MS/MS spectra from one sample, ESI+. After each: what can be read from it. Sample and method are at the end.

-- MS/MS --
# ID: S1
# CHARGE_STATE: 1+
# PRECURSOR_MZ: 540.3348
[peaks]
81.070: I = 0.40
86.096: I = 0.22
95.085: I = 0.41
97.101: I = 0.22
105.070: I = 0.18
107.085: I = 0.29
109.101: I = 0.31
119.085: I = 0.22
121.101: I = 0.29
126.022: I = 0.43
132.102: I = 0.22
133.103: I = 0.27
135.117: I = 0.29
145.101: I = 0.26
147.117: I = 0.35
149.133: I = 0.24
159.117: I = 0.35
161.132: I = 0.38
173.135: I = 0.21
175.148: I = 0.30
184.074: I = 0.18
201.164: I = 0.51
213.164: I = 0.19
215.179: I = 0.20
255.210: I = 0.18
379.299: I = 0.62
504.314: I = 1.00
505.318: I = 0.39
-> The ion is C29H50NO6S+. Class: Steroids and steroid derivatives. A better scan would help confirm this. (p = 0.97). Elutes at 4.6 min.
Annotated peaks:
  81.070 C6H9+
  86.096 C5H12N+
  95.085 C7H11+
  97.101 C7H13+
  105.070 C8H9+
  107.085 C8H11+
  109.101 C8H13+
  119.085 C9H11+
  121.101 C9H13+
  126.022 C2H8NO3S+
  132.102 C6H14NO2+
  135.117 C10H15+
  145.101 C11H13+
  147.117 C11H15+
  149.133 C11H17+
  159.117 C12H15+
  161.132 C12H17+
  173.135 C10H21S+
  175.148 C13H19+
  184.074 C9H12O4+•
  201.164 C15H21+
  213.164 C16H21+
  215.179 C16H23+
  255.210 C19H27+
  379.299 C27H39O+
  504.314 C29H46NO4S+

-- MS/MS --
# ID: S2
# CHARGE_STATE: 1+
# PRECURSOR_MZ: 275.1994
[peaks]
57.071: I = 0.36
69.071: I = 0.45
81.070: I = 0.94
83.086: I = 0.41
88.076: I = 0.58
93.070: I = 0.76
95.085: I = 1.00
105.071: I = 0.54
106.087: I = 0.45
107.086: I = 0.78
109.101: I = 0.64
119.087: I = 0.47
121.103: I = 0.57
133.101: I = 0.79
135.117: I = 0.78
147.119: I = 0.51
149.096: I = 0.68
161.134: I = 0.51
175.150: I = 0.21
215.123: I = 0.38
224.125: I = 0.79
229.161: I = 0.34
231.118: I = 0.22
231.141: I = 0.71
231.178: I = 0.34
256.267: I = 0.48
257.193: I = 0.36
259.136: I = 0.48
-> The ion is C18H27O2+. Elutes at 4.6 min.

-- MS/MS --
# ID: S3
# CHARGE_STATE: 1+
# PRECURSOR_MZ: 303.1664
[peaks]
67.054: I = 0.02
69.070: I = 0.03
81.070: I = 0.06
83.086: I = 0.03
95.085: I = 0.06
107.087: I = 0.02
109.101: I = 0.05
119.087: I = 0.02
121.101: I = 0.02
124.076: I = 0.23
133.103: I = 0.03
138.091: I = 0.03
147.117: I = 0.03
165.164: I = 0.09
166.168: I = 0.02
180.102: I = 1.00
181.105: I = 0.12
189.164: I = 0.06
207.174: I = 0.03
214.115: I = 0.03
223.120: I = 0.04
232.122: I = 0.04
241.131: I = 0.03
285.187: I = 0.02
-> Low-mass fragments fit 165.164 C12H21+, 109.101 C8H13+, 95.085 C7H11+, 81.070 C6H9+. Elutes at 4.5 min.

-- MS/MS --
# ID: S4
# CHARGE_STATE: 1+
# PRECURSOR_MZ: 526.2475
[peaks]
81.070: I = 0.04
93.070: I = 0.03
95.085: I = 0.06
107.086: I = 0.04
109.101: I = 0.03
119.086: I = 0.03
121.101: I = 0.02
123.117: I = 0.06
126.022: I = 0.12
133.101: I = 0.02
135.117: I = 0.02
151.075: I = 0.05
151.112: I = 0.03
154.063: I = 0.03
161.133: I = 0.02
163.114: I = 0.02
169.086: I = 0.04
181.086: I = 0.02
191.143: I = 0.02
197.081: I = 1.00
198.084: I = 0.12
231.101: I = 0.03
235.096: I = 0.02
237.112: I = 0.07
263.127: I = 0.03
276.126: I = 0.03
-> Low-mass fragments fit 123.117 C9H15+, 95.085 C7H11+. Elutes at 4.6 min.

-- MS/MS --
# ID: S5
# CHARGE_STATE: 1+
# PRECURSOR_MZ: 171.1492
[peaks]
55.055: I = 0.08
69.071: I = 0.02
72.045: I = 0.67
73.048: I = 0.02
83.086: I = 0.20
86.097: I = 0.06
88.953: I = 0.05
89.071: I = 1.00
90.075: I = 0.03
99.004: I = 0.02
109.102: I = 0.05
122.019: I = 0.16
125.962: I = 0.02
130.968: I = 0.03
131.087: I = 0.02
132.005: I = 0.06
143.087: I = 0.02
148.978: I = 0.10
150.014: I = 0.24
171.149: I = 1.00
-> [M+H]+ of C9H18N2O; best candidate, uncertain: 3-Cyclohexyl-1,1-dimethylurea, CN(C)C(=O)NC1CCCCC1. (p = 0.62). Elutes at 4.6 min.
Annotated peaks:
  55.055 C4H7+
  72.045 C3H6NO+
  83.086 C6H11+
  86.097 C5H12N+
  89.071 C3H9N2O+
  109.102 C8H13+
  171.149 C9H19N2O+ precursor
Candidates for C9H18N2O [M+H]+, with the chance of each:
  3-Cyclohexyl-1,1-dimethylurea, CN(C)C(=O)NC1CCCCC1 62%
  something else 38%

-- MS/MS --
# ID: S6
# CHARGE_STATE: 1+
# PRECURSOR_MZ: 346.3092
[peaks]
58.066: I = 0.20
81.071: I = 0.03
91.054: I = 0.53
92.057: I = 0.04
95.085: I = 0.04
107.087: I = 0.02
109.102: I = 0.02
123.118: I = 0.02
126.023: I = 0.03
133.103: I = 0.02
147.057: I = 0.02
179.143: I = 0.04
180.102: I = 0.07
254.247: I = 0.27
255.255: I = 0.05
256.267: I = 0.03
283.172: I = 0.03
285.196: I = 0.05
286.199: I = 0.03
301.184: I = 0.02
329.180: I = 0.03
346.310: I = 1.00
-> Tentatively CC(=O)CCCCCCCCCCCC[N+](C)(C)Cc1ccccc1 or a related isomer (C23H40NO, [M]+). (p = 0.67). Elutes at 4.6 min.
Annotated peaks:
  58.066 C3H8N+
  81.071 C6H9+
  91.054 C7H7+
  95.085 C7H11+
  107.087 C8H11+
  179.143 C12H19O+
  254.247 C16H32NO+
  346.310 C23H40NO+ precursor
Candidates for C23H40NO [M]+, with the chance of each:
  CC(=O)CCCCCCCCCCCC[N+](C)(C)Cc1ccccc1 67%
  something else 33%

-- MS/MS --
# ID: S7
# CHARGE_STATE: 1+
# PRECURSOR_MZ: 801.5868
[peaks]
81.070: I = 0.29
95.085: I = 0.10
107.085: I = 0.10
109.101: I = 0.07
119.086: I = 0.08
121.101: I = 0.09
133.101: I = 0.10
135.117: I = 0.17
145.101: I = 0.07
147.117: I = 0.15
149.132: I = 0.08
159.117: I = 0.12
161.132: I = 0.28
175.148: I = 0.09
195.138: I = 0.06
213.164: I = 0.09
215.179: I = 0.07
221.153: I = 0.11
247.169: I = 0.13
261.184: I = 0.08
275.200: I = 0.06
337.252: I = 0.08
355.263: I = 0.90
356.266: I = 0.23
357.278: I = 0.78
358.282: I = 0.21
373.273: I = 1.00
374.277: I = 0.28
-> Low-mass fragments fit 161.132 C12H17+, 159.117 C12H15+, 149.132 C11H17+, 147.117 C11H15+, 145.101 C11H13+, 135.117 C10H15+, 133.101 C10H13+, 121.101 C9H13+, 119.086 C9H11+, 109.101 C8H13+, 107.085 C8H11+, 95.085 C7H11+, 81.070 C6H9+. Elutes at 4.5 min.

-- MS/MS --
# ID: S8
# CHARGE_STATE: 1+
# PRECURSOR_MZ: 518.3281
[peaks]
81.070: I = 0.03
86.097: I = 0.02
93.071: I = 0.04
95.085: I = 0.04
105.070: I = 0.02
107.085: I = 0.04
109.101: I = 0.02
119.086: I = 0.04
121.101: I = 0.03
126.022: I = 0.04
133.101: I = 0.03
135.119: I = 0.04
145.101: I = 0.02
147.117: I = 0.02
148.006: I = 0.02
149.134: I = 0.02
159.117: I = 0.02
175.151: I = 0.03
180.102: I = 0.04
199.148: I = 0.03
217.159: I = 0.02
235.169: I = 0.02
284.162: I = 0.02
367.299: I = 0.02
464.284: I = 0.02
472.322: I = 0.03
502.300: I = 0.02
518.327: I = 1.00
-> Tentative composition C30H48NO4S+. A better scan would help confirm this. (p = 0.76). Elutes at 4.5 min.
Annotated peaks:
  81.070 C6H9+
  86.097 C5H12N+
  93.071 C7H9+
  95.085 C7H11+
  105.070 C8H9+
  107.085 C8H11+
  109.101 C8H13+
  119.086 C9H11+
  121.101 C9H13+
  126.022 C2H8NO3S+
  133.101 C10H13+
  145.101 C11H13+
  147.117 C11H15+
  148.006 C4H6NO3S+
  159.117 C12H15+
  175.151 C10H23S+
  180.102 C10H14NO2+
  199.148 C15H19+
  217.159 C15H21O+
  235.169 C15H23O2+
  367.299 C26H39O+
  464.284 C26H42NO4S+
  472.322 C29H46NO2S+
  502.300 C29H44NO4S+
  518.327 C30H48NO4S+ precursor

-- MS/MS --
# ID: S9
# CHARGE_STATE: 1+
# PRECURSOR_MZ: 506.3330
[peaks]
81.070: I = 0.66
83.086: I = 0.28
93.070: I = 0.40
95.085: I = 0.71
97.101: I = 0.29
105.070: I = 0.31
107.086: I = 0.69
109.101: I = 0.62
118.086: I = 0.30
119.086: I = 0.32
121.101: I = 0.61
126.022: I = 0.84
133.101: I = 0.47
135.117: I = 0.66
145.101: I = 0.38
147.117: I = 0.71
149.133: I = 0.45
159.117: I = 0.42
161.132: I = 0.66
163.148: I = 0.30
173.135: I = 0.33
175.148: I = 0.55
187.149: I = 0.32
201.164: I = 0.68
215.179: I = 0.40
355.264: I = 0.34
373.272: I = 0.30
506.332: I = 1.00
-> Tentatively 3alpha,7alpha-dihydroxy-5beta-cholestan-26-oyl taurine, CC(CCCC(C)C1CCC2C3C(O)CC4CC(O)CCC4(C)C3CCC12C)C(=O)NCCS(=O)(=O)O or a related isomer (C29H51NO6S, [M+H-2H2O]+). (p = 0.51). Elutes at 4.6 min.
Annotated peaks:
  81.070 C6H9+
  83.086 C6H11+
  93.070 C7H9+
  95.085 C7H11+
  97.101 C7H13+
  105.070 C8H9+
  107.086 C8H11+
  109.101 C8H13+
  118.086 C5H12NO2+
  119.086 C9H11+
  121.101 C9H13+
  126.022 C2H8NO3S+
  133.101 C10H13+
  135.117 C10H15+
  145.101 C11H13+
  147.117 C11H15+
  149.133 C11H17+
  159.117 C12H15+
  161.132 C12H17+
  163.148 C12H19+
  175.148 C13H19+
  187.149 C14H19+
  201.164 C15H21+
  215.179 C16H23+
  373.272 C24H37O3+
  506.332 C29H48NO4S+ precursor
Candidates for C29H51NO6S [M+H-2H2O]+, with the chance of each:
  3alpha,7alpha-dihydroxy-5beta-cholestan-26-oyl taurine, CC(CCCC(C)C1CCC2C3C(O)CC4CC(O)CCC4(C)C3CCC12C)C(=O)NCCS(=O)(=O)O 39%
  something else 61%

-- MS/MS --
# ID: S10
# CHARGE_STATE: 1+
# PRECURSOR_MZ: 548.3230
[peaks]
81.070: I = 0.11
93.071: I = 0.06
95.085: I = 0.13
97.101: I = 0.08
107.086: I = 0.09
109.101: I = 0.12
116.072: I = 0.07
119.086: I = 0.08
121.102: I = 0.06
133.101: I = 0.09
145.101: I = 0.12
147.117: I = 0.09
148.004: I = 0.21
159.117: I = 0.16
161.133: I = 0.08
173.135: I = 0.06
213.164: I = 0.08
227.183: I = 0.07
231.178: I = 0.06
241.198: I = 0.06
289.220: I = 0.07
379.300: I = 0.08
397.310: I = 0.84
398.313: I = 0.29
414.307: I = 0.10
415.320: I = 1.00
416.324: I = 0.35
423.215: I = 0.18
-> The ion is C27H50NO8S+. Elutes at 4.6 min.

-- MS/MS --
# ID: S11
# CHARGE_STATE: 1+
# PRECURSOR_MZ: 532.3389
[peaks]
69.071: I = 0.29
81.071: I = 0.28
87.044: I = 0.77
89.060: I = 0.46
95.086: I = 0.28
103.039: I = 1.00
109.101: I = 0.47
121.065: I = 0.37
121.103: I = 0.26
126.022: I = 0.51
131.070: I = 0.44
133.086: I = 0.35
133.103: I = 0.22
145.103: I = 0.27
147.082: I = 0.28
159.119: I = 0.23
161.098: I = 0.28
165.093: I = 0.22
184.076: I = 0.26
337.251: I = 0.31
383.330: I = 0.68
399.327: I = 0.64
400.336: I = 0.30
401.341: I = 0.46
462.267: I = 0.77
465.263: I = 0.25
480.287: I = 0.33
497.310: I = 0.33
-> Low-mass fragments fit 109.101 C8H13+, 103.039 C4H7O3+, 95.086 C7H11+, 89.060 C4H9O2+, 87.044 C4H7O2+, 81.071 C6H9+, 69.071 C5H9+. Elutes at 4.6 min.

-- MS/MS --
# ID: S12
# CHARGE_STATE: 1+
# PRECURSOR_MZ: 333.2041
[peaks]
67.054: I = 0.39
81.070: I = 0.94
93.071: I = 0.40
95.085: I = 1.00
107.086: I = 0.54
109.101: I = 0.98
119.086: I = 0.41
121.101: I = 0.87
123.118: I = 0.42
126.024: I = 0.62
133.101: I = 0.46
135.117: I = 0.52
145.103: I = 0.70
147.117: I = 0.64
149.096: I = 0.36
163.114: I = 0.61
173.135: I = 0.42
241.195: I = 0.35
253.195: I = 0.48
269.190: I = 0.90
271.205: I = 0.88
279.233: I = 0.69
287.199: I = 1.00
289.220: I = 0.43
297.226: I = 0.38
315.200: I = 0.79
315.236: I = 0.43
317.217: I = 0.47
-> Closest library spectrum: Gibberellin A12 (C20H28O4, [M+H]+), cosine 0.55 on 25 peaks; too weak to name it. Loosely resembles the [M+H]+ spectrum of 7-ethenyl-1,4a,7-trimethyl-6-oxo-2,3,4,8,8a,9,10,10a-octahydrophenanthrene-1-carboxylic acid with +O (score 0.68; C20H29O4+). Ranked ion formulas (unconfirmed): C20H29O4+ 0.23. Losses from the precursor: CH2O2 to 287.199, CH2O2 + H2O to 269.190. Low-mass fragments fit 147.117 C11H15+, 135.117 C10H15+, 133.101 C10H13+, 121.101 C9H13+, 119.086 C9H11+, 109.101 C8H13+, 107.086 C8H11+, 95.085 C7H11+, 93.071 C7H9+, 81.070 C6H9+, 67.054 C5H7+. Elutes at 4.5 min.

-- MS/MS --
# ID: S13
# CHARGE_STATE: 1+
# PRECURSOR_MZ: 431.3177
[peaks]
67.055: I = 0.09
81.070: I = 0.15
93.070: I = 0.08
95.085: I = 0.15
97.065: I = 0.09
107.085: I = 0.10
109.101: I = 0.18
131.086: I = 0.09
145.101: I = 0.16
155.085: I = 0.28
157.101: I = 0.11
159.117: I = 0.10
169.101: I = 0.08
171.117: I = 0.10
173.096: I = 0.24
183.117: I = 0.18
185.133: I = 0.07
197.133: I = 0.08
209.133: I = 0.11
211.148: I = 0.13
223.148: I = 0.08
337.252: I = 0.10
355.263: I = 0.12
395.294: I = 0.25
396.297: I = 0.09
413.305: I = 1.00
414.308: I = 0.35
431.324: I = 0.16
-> The ion is C27H43O4+. A better scan would help confirm this. (p = 0.90). Elutes at 4.6 min.
Annotated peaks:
  67.055 C5H7+
  81.070 C6H9+
  93.070 C7H9+
  95.085 C7H11+
  97.065 C6H9O+
  107.085 C8H11+
  109.101 C8H13+
  131.086 C10H11+
  145.101 C11H13+
  155.085 C12H11+
  157.101 C12H13+
  159.117 C12H15+
  169.101 C13H13+
  171.117 C13H15+
  173.096 C12H13O+
  183.117 C14H15+
  185.133 C14H17+
  197.133 C15H17+
  209.133 C16H17+
  211.148 C16H19+
  223.148 C17H19+
  337.252 C24H33O+
  355.263 C24H35O2+
  395.294 C27H39O2+
  413.305 C27H41O3+

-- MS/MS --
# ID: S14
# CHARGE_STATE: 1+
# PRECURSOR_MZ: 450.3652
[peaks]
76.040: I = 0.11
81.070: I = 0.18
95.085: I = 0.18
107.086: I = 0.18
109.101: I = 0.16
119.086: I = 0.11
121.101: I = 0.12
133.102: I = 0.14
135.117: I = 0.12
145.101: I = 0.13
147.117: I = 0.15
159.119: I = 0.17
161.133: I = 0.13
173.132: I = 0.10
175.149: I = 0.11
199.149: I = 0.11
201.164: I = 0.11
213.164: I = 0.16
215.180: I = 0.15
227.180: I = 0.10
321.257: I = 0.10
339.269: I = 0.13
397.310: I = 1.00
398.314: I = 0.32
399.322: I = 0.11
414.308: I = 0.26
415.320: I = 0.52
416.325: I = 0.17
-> Low-mass fragments fit 173.132 C13H17+, 161.133 C12H17+, 147.117 C11H15+, 145.101 C11H13+, 135.117 C10H15+, 133.102 C10H13+, 121.101 C9H13+, 119.086 C9H11+, 109.101 C8H13+, 107.086 C8H11+, 95.085 C7H11+, 81.070 C6H9+, 76.040 C2H6NO2+. Elutes at 4.5 min.

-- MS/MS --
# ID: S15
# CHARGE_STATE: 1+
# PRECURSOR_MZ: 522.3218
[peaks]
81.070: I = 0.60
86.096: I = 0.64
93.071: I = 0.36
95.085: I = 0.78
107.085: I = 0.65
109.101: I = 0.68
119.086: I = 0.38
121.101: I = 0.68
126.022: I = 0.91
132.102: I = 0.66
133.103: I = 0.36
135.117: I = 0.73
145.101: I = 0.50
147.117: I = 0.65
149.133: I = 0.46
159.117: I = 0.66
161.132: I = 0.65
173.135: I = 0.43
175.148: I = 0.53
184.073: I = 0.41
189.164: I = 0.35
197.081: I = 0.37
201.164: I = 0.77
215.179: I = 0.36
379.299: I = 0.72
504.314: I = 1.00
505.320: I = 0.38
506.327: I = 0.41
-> Ranked ion formulas (unconfirmed): C29H48NO5S+ 0.30. Losses from the precursor: H2O to 504.314. Low-mass fragments fit 161.132 C12H17+, 159.117 C12H15+, 149.133 C11H17+, 147.117 C11H15+, 145.101 C11H13+, 135.117 C10H15+, 121.101 C9H13+, 119.086 C9H11+, 109.101 C8H13+, 107.085 C8H11+, 95.085 C7H11+, 93.071 C7H9+, 86.096 C5H12N+, 81.070 C6H9+. Elutes at 4.6 min.

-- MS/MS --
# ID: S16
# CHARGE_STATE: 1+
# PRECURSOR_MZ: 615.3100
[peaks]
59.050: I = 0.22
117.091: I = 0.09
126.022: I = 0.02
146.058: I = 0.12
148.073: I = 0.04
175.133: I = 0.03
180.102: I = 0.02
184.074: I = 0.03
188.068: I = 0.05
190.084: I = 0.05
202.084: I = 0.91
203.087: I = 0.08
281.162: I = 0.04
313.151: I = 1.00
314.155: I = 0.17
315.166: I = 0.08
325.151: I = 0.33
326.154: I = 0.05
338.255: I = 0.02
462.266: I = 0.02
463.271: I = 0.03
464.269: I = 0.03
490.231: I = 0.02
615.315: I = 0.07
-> [M+Na]+ of C33H44N4O6; best candidate, uncertain: Urobilinogen, CCC1=C(C)C(Cc2[nH]c(Cc3[nH]c(CC4NC(=O)C(C)=C4CC)c(C)c3CCC(=O)O)c(CCC(=O)O)c2C)NC1=O. (p = 0.55). Elutes at 4.6 min.
Annotated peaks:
  59.050 C3H7O+
  117.091 C6H13O2+
  146.058 C7H9NNaO+
  188.068 C9H11NNaO2+
  190.084 C9H13NNaO2+
  202.084 C10H13NNaO2+
  615.315 C33H44N4NaO6+ precursor
Candidates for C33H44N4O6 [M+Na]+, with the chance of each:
  Urobilinogen, CCC1=C(C)C(Cc2[nH]c(Cc3[nH]c(CC4NC(=O)C(C)=C4CC)c(C)c3CCC(=O)O)c(CCC(=O)O)c2C)NC1=O 55%
  CCC1=C(C)C(Cc2[nH]c(Cc3[nH]c(CC4NC(=O)C(CC)=C4C)c(C)c3CCC(=O)O)c(CCC(=O)O)c2C)NC1=O 16%
  something else 29%

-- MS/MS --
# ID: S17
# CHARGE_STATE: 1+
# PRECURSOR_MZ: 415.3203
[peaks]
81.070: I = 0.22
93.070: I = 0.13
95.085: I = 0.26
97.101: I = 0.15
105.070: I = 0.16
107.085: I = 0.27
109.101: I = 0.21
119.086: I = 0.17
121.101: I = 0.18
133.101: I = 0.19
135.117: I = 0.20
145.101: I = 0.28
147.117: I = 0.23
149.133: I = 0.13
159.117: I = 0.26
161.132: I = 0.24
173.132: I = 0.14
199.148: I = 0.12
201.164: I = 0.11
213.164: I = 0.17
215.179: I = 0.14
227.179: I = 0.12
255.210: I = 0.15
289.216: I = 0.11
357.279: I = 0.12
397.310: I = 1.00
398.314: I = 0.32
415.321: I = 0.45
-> [M+H-2H2O]+ of C27H46O5; probably trihydroxycholestanoic acid, CC(CCCC(C)C1CCC2C3C(O)CC4CC(O)CCC4(C)C3CC(O)C12C)C(=O)O or a near isomer. (p = 0.82). Elutes at 4.6 min.
Annotated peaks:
  81.070 C6H9+
  93.070 C7H9+
  95.085 C7H11+
  97.101 C7H13+
  105.070 C8H9+
  107.085 C8H11+
  109.101 C8H13+
  119.086 C9H11+
  121.101 C9H13+
  133.101 C10H13+
  135.117 C10H15+
  145.101 C11H13+
  147.117 C11H15+
  149.133 C11H17+
  159.117 C12H15+
  161.132 C12H17+
  173.132 C13H17+
  199.148 C15H19+
  201.164 C15H21+
  213.164 C16H21+
  215.179 C16H23+
  227.179 C17H23+
  255.210 C19H27+
  289.216 C19H29O2+
  357.279 C24H37O2+
  397.310 C27H41O2+
  415.321 C27H43O3+ precursor
Candidates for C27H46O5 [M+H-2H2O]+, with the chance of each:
  trihydroxycholestanoic acid, CC(CCCC(C)C1CCC2C3C(O)CC4CC(O)CCC4(C)C3CC(O)C12C)C(=O)O 21%
  CC(CCCC(C)C1CC(O)C2C3C(O)CC4CC(O)CCC4(C)C3CCC12C)C(=O)O 6%
  CCC1C(O)C2C(CC(O)C3(C)C(C(C)CC(C)C(=O)O)CCC23)C2(C)CCC(O)CC12 4%
  something else 69%

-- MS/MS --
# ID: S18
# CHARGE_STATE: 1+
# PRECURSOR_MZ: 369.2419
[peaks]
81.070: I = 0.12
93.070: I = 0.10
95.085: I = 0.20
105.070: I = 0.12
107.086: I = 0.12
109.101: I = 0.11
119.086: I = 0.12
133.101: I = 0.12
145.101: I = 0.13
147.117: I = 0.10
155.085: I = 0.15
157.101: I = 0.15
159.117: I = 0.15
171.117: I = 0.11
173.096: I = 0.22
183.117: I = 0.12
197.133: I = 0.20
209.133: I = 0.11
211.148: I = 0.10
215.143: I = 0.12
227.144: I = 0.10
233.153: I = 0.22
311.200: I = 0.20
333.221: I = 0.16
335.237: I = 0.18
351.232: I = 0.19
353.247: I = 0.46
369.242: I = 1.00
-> The ion is C24H33O3+. Class: Steroids and steroid derivatives. (p = 0.99). Elutes at 4.5 min.
Annotated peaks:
  81.070 C6H9+
  93.070 C7H9+
  95.085 C7H11+
  105.070 C8H9+
  107.086 C8H11+
  109.101 C8H13+
  119.086 C9H11+
  133.101 C10H13+
  145.101 C11H13+
  147.117 C11H15+
  155.085 C12H11+
  157.101 C12H13+
  159.117 C12H15+
  171.117 C13H15+
  173.096 C12H13O+
  183.117 C14H15+
  197.133 C15H17+
  209.133 C16H17+
  211.148 C16H19+
  215.143 C15H19O+
  227.144 C16H19O+
  233.153 C15H21O2+
  311.200 C21H27O2+
  333.221 C24H29O+
  351.232 C24H31O2+
  369.242 C24H33O3+ precursor

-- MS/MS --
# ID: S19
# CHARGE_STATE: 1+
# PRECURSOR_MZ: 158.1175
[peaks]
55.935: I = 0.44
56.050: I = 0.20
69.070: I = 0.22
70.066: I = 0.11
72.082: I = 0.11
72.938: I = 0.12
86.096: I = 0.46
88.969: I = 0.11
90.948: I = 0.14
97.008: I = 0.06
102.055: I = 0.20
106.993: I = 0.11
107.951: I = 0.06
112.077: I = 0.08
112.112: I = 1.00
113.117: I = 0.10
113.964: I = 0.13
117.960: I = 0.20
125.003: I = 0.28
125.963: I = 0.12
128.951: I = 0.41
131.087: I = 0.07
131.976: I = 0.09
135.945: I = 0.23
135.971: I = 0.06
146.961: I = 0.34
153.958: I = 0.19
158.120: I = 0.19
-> C8H16NO2+; most likely C8H15NO2 as [M+H]+. No structure assigned. Much of the strong signal is not assigned to this ion. Elutes at 4.6 min.

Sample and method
Organism or sample type: Mus musculus
Instrument: Q Exactive
Material: feces
Genotype: Ldlr knockout
Medium: high-fat diet
Treatment: air (control)
Method: RPLC positive mode Q Exactive
Health: healthy
Time: age 12 weeks
Study: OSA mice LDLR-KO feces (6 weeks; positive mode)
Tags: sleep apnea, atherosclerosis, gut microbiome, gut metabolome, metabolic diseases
